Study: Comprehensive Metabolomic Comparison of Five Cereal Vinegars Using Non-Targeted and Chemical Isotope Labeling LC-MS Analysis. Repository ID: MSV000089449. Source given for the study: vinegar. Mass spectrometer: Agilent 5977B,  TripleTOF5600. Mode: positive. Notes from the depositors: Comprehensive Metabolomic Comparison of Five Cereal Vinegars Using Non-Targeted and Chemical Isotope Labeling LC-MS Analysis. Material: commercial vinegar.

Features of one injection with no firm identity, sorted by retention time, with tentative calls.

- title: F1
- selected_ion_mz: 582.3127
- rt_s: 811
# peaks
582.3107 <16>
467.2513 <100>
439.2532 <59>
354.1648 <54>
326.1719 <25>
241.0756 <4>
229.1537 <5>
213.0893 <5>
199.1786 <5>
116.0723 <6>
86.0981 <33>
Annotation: C27H44N5O9+; most likely C27H43N5O9 as [M+H]+. No structure assigned. Likely class: Polypeptides. Confidence 0.87.
Peak formulas, by exact mass: m/z 241.0756 C17H9N2+; m/z 326.1719 C15H24N3O5+; m/z 467.2513 C22H35N4O7+; m/z 582.3107 C27H44N5O9+ precursor

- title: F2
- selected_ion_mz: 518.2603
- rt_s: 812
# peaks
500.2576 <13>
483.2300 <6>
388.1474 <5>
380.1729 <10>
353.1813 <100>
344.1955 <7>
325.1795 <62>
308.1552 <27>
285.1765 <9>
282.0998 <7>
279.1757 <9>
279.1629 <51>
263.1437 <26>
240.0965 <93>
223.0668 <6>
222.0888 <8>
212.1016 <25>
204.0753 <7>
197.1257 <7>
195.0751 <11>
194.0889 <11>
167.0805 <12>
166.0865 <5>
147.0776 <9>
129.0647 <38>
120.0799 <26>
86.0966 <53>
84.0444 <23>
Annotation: Small ions: 86.0966 C5H12N+, 84.0444 C4H6NO+.

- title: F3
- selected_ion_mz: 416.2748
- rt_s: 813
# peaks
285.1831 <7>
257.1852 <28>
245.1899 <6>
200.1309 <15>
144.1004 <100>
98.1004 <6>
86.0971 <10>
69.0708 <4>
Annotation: C20H38N3O6+; most likely C20H37N3O6 as [M+H]+. No structure assigned. Much of the strong signal is not assigned to this ion.

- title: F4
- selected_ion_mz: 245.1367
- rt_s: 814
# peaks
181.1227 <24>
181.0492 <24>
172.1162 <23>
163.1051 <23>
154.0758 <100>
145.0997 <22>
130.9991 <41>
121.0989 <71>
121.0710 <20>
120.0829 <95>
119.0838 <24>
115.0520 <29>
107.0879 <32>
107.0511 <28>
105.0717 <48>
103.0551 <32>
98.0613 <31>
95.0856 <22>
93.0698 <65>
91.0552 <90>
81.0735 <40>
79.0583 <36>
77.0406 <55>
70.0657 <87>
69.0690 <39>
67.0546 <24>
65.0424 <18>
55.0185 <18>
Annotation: Small ions: 103.0551 C8H7+, 98.0613 C5H8NO+, 95.0856 C7H11+, 93.0698 C7H9+, 91.0552 C7H7+, 70.0657 C4H8N+, 69.0690 C5H9+, 67.0546 C5H7+.

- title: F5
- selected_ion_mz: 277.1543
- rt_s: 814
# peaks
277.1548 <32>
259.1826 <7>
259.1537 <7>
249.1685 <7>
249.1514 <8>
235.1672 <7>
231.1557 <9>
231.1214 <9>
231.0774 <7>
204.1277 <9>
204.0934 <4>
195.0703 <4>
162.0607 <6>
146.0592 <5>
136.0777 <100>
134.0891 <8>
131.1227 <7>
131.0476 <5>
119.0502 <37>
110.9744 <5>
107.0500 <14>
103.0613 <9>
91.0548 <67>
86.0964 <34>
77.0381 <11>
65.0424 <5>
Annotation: C15H21N2O3+; most likely C15H20N2O3 as [M+H]+. No structure assigned. Likely class: Carboxylic acids and derivatives. Confidence 0.95.
Peak formulas, by exact mass: m/z 77.0381 C6H5+; m/z 86.0964 C5H12N+; m/z 91.0548 C7H7+; m/z 107.0500 C7H7O+; m/z 119.0502 C8H7O+; m/z 146.0592 C9H8NO+; m/z 277.1548 C15H21N2O3+ precursor
Ranked candidates for C15H20N2O3 [M+H]+: Cyclo(Tyr-Leu), CC(C)CC1NC(=O)C(Cc2ccc(O)cc2)NC1=O, p=19%; CCC(C)C1NC(=O)C(Cc2ccc(O)cc2)NC1=O, p=10%; none of these, p=71%

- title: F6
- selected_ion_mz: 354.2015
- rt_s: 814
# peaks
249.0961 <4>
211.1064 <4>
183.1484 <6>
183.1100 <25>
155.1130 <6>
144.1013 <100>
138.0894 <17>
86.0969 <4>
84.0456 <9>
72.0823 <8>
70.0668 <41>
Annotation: Ion formula probably C17H28N3O5+. The call may need more than this one scan. Confidence 0.62.
Peak formulas, by exact mass: m/z 84.0456 C4H6NO+; m/z 86.0969 C5H12N+; m/z 144.1013 C7H14NO2+; m/z 183.1484 C10H19N2O+

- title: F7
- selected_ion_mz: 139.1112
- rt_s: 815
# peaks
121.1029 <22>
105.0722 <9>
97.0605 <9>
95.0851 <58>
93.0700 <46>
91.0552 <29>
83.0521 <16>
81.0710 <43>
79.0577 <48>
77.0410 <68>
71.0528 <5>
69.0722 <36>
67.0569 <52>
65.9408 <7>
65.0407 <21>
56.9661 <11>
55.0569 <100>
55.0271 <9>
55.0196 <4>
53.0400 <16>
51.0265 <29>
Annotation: Ion formula C9H15O+; adduct and structure open. Another ion of the same compound would help confirm this. Much of the strong signal is not assigned to this ion.

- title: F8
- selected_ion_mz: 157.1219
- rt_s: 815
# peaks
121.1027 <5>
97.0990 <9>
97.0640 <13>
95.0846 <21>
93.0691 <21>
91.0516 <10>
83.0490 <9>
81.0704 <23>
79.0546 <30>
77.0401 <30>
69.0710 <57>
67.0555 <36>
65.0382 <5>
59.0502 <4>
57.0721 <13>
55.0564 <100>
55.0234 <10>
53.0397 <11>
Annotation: C9H17O2+; most likely C9H16O2 as [M+H]+. No structure assigned. Confidence 0.98.
Peak formulas, by exact mass: m/z 53.0397 C4H5+; m/z 59.0502 C3H7O+; m/z 65.0382 C5H5+; m/z 67.0555 C5H7+; m/z 69.0710 C5H9+; m/z 79.0546 C6H7+; m/z 81.0704 C6H9+; m/z 83.0490 C5H7O+; m/z 93.0691 C7H9+; m/z 95.0846 C7H11+; m/z 97.0640 C6H9O+
Ranked candidates for C9H16O2 [M+H]+: Delta-nonalactone, CCCCC1CCCC(=O)O1, p=47%; -Nonanolactone, CCCCCC1CCC(=O)O1, p=11%; 7-propyloxepan-2-one, CCCC1CCCCC(=O)O1, p=4%; 8,8-dimethyloxocan-2-one, CC1(C)CCCCCC(=O)O1, p=3%; none of these, p=35%

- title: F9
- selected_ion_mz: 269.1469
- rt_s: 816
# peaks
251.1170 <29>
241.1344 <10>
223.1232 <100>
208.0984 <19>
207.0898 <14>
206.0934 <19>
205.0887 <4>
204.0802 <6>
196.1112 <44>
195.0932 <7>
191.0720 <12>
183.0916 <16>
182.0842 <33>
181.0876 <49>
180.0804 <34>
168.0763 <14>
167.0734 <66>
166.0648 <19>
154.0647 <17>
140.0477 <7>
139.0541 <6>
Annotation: Probably not a sample metabolite as such: calcium adduct ion, CaC13H27NS+. Confidence 0.52.

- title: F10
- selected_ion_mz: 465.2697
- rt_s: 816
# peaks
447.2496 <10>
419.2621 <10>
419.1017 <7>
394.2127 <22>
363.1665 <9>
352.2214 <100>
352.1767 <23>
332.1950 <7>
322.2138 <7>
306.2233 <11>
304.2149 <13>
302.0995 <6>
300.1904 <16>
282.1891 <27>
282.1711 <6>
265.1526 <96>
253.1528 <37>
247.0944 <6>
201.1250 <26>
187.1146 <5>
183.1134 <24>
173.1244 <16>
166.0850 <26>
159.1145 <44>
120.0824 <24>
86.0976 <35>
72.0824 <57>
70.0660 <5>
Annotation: C23H37N4O6+; most likely C23H36N4O6 as [M+H]+. No structure assigned. Confidence 0.71.
Peak formulas, by exact mass: m/z 70.0660 C4H8N+; m/z 86.0976 C5H12N+; m/z 183.1134 C9H15N2O2+; m/z 201.1250 C9H17N2O3+; m/z 247.0944 C9H15N2O6+; m/z 282.1711 C15H24NO4+; m/z 300.1904 C14H26N3O4+; m/z 304.2149 C18H28N2O2+•; m/z 306.2233 C22H28N+; m/z 322.2138 C17H28N3O3+; m/z 352.1767 C18H26NO6+; m/z 352.2214 C18H30N3O4+; m/z 363.1665 C17H23N4O5+; m/z 394.2127 C23H28N3O3+

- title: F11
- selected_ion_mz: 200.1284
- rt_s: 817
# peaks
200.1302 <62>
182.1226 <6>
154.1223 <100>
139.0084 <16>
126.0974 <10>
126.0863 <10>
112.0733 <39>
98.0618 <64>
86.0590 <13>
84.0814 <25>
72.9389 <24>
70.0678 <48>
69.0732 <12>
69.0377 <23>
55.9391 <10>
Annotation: Neutral losses: CH2O2 to 154.1223. Small ions: 86.0590 C4H8NO+, 84.0814 C5H10N+.

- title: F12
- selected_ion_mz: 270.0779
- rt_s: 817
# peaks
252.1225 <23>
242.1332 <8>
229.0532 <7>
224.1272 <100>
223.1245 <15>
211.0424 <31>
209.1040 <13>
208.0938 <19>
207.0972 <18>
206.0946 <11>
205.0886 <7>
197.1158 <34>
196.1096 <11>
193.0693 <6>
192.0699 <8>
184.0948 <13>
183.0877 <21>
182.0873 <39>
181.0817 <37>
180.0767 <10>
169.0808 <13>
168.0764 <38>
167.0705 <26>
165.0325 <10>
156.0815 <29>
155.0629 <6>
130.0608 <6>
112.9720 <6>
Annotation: Small ions: 156.0815 C11H10N+.

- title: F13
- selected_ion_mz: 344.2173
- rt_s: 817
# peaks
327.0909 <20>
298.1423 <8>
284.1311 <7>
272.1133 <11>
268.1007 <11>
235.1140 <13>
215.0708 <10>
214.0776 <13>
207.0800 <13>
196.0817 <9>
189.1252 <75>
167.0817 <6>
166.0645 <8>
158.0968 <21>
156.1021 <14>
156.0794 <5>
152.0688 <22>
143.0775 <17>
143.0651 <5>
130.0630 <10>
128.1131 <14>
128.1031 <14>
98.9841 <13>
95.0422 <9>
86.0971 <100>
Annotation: Ion formula probably C16H30N3O5+. Confidence 0.57.
Peak formulas, by exact mass: m/z 86.0971 C5H12N+; m/z 156.1021 C8H14NO2+; m/z 158.0968 C11H12N+; m/z 166.0645 C12H8N+; m/z 167.0817 C8H11N2O2+; m/z 189.1252 C11H15N3+•

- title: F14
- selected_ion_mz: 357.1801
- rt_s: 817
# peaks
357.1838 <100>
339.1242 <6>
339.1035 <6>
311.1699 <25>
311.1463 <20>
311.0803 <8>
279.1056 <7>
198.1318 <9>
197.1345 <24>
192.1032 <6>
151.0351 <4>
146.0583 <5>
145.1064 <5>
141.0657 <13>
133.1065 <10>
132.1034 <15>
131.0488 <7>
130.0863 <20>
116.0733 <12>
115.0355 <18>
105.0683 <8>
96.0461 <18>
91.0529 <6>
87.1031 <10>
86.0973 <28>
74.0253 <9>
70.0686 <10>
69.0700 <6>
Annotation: Small ions: 141.0657 C6H9N2O2+, 86.0973 C5H12N+, 69.0700 C5H9+.

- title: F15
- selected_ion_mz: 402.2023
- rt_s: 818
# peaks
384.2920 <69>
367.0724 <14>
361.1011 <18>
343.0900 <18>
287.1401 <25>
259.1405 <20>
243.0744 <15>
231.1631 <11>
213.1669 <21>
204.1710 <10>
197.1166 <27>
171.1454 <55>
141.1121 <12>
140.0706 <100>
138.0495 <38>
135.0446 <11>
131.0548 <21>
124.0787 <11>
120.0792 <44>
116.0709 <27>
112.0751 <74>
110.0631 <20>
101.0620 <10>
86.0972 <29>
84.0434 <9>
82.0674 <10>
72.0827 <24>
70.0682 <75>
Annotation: C21H28N3O5+; most likely C21H27N3O5 as [M+H]+. No structure assigned.
